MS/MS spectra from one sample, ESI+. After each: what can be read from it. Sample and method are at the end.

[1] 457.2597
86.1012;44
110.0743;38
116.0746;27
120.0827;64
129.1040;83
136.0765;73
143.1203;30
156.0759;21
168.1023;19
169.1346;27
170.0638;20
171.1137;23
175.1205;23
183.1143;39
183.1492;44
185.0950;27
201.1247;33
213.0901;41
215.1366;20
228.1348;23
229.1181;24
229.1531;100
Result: Low-mass fragments fit 171.1137 C8H15N2O2+, 169.1346 C9H17N2O+, 136.0765 C8H10NO+. Commonly read as 136.0765 (tyrosine immonium), though other structures fit. Eluted at 3.4 min.

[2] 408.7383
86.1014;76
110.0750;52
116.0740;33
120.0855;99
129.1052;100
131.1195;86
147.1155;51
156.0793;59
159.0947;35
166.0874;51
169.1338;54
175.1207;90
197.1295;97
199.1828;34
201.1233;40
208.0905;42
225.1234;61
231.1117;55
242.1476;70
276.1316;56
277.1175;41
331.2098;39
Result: Low-mass fragments fit 169.1338 C9H17N2O+, 166.0874 C9H12NO2+. Eluted at 3.4 min.

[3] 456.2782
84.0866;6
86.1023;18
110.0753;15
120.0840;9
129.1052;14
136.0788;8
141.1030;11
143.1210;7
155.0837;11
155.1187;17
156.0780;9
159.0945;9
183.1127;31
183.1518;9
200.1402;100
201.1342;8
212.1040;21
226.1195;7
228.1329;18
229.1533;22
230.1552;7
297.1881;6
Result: Ion C21H38N5O6+, likely [M+H]+ of C21H37N5O6; structure open. Estimated probability 0.84. Eluted at 3.5 min.
Peak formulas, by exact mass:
141.1030 C7H13N2O+
155.1187 C8H15N2O+
156.0780 C6H10N3O2+
183.1127 C9H15N2O2+
200.1402 C9H18N3O2+
212.1040 C9H14N3O3+
226.1195 C10H16N3O3+

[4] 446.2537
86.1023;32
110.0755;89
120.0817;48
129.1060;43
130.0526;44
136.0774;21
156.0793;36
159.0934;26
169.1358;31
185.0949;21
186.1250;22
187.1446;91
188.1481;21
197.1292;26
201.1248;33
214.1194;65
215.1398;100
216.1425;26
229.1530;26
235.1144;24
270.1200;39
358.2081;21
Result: Low-mass fragments fit 120.0817 C8H10N+. Commonly read as 120.0817 (phenylalanine immonium), though other structures fit. Eluted at 3.4 min.

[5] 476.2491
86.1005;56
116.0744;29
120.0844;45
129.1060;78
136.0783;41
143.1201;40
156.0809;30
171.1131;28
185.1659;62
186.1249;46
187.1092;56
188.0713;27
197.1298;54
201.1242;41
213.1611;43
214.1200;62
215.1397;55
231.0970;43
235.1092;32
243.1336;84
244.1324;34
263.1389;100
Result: Low-mass fragments fit 171.1131 C8H15N2O2+, 156.0809 C11H10N+. Eluted at 3.5 min.

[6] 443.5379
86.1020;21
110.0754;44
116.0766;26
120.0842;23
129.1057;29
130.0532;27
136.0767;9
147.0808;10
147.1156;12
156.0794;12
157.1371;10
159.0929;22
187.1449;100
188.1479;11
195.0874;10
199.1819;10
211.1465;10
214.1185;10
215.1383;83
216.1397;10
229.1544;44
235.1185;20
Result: Low-mass fragments fit 136.0767 C8H10NO+. Eluted at 3.4 min.

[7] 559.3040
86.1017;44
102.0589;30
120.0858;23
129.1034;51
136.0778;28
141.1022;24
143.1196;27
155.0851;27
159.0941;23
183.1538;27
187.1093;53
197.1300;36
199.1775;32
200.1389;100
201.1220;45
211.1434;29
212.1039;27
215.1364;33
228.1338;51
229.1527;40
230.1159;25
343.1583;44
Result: Ion C24H43N6O9+, likely [M+H]+ of C24H42N6O9; structure open. A better scan would help confirm this. Estimated probability 0.83. Eluted at 3.4 min.
Peak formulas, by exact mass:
129.1034 C6H13N2O+
141.1022 C7H13N2O+
155.0851 C12H11+
187.1093 C8H15N2O3+
197.1300 C10H17N2O2+
211.1434 C9H17N5O+•
212.1039 C9H14N3O3+
228.1338 C8H16N6O2+•
343.1583 C9H23N6O8+
Structure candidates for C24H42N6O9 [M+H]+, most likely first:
CC(C)CC(NC(=O)C(N)CC(N)=O)C(=O)NC(CC(=O)O)C(=O)NC(C(=O)NC(C(=O)O)C(C)C)C(C)C (in silico), p=0.12
other, p=0.88

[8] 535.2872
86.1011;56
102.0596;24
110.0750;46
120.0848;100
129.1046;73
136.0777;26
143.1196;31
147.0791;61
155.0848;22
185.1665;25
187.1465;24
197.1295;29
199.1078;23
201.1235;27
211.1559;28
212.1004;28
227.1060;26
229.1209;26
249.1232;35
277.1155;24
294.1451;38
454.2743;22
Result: Not annotated. Eluted at 3.4 min.

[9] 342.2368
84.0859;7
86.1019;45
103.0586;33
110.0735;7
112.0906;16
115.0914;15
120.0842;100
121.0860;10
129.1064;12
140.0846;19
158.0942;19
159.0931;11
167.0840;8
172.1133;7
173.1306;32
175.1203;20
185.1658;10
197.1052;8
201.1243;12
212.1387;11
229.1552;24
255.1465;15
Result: The ion is C17H32N3O4+. A better scan would help confirm this. Some main peaks are unassigned, so the spectrum may be mixed. Eluted at 3.4 min.

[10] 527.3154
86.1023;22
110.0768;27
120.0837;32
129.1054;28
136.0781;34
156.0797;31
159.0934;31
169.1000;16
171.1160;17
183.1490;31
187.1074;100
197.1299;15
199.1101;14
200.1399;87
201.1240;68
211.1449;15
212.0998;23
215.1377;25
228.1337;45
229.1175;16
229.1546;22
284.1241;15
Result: No annotation. Eluted at 3.4 min.

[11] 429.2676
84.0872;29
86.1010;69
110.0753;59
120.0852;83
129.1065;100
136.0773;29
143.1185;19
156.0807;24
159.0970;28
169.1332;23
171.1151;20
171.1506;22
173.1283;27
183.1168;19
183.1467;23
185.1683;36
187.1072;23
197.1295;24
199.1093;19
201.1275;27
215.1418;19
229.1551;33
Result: Low-mass fragments fit 143.1185 C7H15N2O+. Eluted at 3.5 min.

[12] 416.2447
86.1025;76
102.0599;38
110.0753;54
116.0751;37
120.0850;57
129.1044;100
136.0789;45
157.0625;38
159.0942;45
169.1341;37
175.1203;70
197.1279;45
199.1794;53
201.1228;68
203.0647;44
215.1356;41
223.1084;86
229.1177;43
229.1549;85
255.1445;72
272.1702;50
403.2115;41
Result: Low-mass fragments fit 169.1341 C9H17N2O+. Eluted at 3.4 min.

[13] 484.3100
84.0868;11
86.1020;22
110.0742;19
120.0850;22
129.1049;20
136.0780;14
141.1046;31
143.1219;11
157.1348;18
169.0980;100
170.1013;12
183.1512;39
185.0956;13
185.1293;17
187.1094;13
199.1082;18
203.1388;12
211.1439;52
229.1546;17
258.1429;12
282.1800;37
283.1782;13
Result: Ion C23H42N5O6+, likely [M+H]+ of C23H41N5O6; structure open. Class: Polypeptides. A better scan would help confirm this. Estimated probability 0.91. Eluted at 3.4 min.
Peak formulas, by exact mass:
157.1348 C8H17N2O+
169.0980 C8H13N2O2+
185.0956 C11H11N3+•
185.1293 C9H17N2O2+
199.1082 C9H15N2O3+
229.1546 C11H21N2O3+
283.1782 C13H23N4O3+

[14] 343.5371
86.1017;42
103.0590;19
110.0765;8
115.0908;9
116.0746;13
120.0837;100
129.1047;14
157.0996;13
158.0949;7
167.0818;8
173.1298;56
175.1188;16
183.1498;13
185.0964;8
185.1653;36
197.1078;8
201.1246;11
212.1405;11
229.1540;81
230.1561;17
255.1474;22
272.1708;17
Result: No annotation. Eluted at 3.4 min.

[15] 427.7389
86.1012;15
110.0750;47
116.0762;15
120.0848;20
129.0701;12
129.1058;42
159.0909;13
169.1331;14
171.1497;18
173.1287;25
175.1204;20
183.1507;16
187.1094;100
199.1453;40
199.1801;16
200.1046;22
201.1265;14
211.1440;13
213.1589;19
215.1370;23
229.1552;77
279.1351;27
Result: Low-mass fragments fit 173.1287 C8H17N2O2+, 171.1497 C9H19N2O+, 129.0701 C10H9+. Eluted at 3.4 min.

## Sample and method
Source: Mus musculus
Acquired on: maXis 4G
Study design: Mice were gavaged with vehicle or bile acids (glycocholic, taurocholic, a mix of novel phenylalanocholic, leucocholic and tyrosocholic acids, and PLT). Feces, blood and gut and liver tissues were sampled to follow bile acid metabolism and distribution.
Treatment: glycocholic acid gavage
Extract: methanol-water (7:3)
Material: duodenum
Title: Bile acids gavage experiment
Accession: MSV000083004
